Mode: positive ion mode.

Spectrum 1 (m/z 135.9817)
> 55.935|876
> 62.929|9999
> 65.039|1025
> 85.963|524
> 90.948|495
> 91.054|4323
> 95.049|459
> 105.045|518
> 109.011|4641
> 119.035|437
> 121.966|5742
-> Reads as inorganic or metal-containing ion. Estimated probability 0.80. The spectrum may be mixed. tR 14.8 min. Energy setting: 60.

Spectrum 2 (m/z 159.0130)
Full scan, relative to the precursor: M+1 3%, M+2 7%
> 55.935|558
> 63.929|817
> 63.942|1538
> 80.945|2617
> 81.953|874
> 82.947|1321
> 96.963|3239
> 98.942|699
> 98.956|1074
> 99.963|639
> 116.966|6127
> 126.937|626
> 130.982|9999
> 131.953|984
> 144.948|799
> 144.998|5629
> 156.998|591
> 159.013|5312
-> Reads as inorganic or metal-containing ion. Estimated probability 0.80. tR 14.7 min. Energy setting: 60.

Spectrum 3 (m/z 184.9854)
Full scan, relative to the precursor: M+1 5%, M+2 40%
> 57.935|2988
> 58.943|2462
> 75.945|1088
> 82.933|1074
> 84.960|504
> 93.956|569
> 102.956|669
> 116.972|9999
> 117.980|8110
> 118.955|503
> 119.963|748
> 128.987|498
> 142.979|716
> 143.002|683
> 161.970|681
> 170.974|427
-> Reads as inorganic or metal-containing ion. Estimated probability 0.65. tR 14.8 min. Energy setting: 60.

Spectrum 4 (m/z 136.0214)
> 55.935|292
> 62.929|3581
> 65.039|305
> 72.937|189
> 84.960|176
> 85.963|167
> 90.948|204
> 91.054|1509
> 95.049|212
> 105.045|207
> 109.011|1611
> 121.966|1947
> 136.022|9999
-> Best ion formula, uncertain: C7H6NS+. The spectrum may be mixed. tR 14.7 min. Energy setting: 60.

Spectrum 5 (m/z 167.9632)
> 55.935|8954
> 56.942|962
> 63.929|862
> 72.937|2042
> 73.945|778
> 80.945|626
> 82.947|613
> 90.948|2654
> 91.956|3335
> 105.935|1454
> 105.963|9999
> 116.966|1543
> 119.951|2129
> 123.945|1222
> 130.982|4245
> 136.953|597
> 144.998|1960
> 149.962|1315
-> Reads as inorganic or metal-containing ion. Estimated probability 0.80. The spectrum may be mixed. tR 14.8 min. Energy setting: 60.

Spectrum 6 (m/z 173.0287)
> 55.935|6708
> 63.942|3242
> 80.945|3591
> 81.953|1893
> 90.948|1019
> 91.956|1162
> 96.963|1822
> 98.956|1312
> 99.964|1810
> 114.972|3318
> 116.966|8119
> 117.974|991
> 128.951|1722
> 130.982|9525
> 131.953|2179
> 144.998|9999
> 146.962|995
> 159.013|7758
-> Reads as inorganic or metal-containing ion. Estimated probability 0.80. The spectrum may be mixed. tR 14.8 min. Energy setting: 60.

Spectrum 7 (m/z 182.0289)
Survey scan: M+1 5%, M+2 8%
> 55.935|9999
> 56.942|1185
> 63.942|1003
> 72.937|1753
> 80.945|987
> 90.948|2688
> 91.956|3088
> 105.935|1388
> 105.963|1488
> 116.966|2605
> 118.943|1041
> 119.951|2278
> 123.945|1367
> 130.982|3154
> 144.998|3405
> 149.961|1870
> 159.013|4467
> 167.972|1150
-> Reads as inorganic or metal-containing ion. Estimated probability 0.80. tR 14.8 min. Energy setting: 60.

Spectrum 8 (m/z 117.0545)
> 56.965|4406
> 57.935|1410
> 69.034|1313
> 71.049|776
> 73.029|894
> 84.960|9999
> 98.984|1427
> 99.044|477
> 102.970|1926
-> C5H9O3+; most likely C5H8O3 as [M+H]+. No structure assigned. Much of the strong signal is not assigned to this ion. The spectrum may be mixed. tR 14.7 min. Energy setting: 60.

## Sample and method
Mass spectrometer: Thermo Q Exactive Orbitrap
Study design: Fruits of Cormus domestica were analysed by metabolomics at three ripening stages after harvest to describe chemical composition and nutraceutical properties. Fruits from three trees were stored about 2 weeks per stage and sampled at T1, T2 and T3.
This injection: run type: standard; material: cytokinin standard mix; method: positive mode, data-dependent top5 MS2; chromatography: Reversed phase; ACQUITY UPLC BEH C18 (100 x 2.1mm,1.7um)
Dataset: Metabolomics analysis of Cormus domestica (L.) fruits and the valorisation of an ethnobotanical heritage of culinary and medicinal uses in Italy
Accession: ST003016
